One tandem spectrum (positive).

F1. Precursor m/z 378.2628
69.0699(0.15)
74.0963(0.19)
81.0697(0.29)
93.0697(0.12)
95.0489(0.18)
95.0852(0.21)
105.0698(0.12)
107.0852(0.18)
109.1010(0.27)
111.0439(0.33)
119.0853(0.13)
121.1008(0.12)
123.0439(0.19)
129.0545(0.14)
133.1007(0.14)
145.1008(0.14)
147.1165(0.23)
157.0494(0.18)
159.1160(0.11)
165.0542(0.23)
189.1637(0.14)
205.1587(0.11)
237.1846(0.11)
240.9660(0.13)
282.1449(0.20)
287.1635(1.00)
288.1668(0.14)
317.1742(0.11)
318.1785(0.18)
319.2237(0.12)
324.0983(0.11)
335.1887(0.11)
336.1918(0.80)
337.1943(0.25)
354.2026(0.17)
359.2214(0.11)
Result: Ion formula probably C22H36NO4+. (p = 0.84). Retention 6.3 min.

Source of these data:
Organism or sample type: Alternaria
Acquired on: Q Exactive
Study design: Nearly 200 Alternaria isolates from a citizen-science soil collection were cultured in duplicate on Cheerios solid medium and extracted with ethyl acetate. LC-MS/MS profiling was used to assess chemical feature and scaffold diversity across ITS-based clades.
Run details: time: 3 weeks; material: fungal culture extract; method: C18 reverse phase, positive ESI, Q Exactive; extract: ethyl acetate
Project: Chemical and Genetic Fungal Diversity
